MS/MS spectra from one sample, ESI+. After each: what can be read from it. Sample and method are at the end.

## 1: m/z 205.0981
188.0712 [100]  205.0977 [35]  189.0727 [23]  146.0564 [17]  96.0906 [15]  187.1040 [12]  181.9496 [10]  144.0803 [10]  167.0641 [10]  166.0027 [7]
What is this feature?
Tentatively Tryptophan, NC(Cc1c[nH]c2ccccc12)C(=O)O (C11H12N2O2, [M+H]+). This scan alone may not settle the call. Eluted at 48 s.
Structure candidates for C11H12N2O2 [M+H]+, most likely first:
Tryptophan, NC(Cc1c[nH]c2ccccc12)C(=O)O (0.69)
none of these (0.31)
Fragment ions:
205.0977 C11H13N2O2+ (precursor)
188.0712 C11H10NO2+
144.0803 C10H10N+

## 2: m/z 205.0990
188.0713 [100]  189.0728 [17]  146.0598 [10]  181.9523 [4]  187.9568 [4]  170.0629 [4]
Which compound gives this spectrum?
Ion C11H13N2O2+, likely [M+H]+ of C11H12N2O2; structure open. Eluted at 85 s.
Structure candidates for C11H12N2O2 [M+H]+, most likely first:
2-(1H-indol-3-ylmethylamino)acetic acid, O=C(O)CNCc1c[nH]c2ccccc12 (0.20)
Tryptophan, NC(Cc1c[nH]c2ccccc12)C(=O)O (0.04)
none of these (0.76)
Fragment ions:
188.0713 C11H10NO2+
146.0598 C9H8NO+

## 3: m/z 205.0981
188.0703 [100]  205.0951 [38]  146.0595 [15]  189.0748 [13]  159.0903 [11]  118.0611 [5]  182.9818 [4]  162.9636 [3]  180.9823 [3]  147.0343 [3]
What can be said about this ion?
Ion C11H13N2O2+, likely [M+H]+ of C11H12N2O2; structure open. This scan alone may not settle the call. Eluted at 99 s.
Structure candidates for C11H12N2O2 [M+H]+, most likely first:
Tryptophan, NC(Cc1c[nH]c2ccccc12)C(=O)O (0.33)
2-(1H-indol-3-ylmethylamino)acetic acid, O=C(O)CNCc1c[nH]c2ccccc12 (0.16)
none of these (0.51)
Fragment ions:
205.0951 C11H13N2O2+ (precursor)
188.0703 C11H10NO2+
159.0903 C10H11N2+
146.0595 C9H8NO+

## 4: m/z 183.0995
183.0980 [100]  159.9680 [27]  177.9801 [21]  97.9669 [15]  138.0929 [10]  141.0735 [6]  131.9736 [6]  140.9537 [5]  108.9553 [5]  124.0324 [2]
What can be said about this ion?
Ion formula probably C8H16NaO3+. This scan alone may not settle the call. Eluted at 100 s.

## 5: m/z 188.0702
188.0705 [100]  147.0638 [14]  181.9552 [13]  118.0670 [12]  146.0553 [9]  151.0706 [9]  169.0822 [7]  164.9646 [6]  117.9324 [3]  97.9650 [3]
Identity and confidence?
Ion formula probably C11H10NO2+. Eluted at 102 s.

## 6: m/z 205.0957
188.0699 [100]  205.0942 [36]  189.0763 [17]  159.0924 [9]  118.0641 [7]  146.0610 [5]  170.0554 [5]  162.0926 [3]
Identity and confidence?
[M+H]+ of C11H12N2O2, probably Tryptophan, NC(Cc1c[nH]c2ccccc12)C(=O)O. Eluted at 103 s.
Structure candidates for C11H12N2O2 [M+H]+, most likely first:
Tryptophan, NC(Cc1c[nH]c2ccccc12)C(=O)O (0.78)
none of these (0.22)
Fragment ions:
188.0699 C11H10NO2+
159.0924 C10H11N2+ tryptophan immonium
146.0610 C9H8NO+
118.0641 C8H8N+ (piece *c1c[nH]c2ccccc12)

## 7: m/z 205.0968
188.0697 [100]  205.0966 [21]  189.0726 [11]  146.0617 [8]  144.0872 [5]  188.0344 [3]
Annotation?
Ion C11H13N2O2+, likely [M+H]+ of C11H12N2O2; structure open. This scan alone may not settle the call. Eluted at 104 s.
Structure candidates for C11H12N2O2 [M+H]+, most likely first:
2-(1H-indol-3-ylmethylamino)acetic acid, O=C(O)CNCc1c[nH]c2ccccc12 (0.12)
Tryptophan, NC(Cc1c[nH]c2ccccc12)C(=O)O (0.12)
Isotryptophan, NC(Cc1cc2ccccc2[nH]1)C(=O)O (0.07)
none of these (0.69)
Fragment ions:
205.0966 C11H13N2O2+ (precursor)
188.0697 C11H10NO2+

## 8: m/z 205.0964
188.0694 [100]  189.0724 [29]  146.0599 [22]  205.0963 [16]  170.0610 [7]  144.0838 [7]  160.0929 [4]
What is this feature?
[M+H]+ of C11H12N2O2, probably Tryptophan, NC(Cc1c[nH]c2ccccc12)C(=O)O. This scan alone may not settle the call. Eluted at 104 s.
Structure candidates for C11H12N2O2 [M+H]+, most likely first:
Tryptophan, NC(Cc1c[nH]c2ccccc12)C(=O)O (0.72)
none of these (0.28)
Fragment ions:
205.0963 C11H13N2O2+ (precursor)
188.0694 C11H10NO2+
170.0610 C11H8NO+
146.0599 C9H8NO+

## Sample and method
Sample origin: Homo sapiens
Acquired on: maXis
Preparation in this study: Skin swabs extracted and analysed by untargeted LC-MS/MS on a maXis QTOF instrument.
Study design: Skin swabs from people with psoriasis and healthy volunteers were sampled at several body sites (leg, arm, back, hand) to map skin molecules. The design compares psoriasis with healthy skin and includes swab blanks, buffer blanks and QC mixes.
Sample: clinical group: psoriasis; material: skin swab
Title: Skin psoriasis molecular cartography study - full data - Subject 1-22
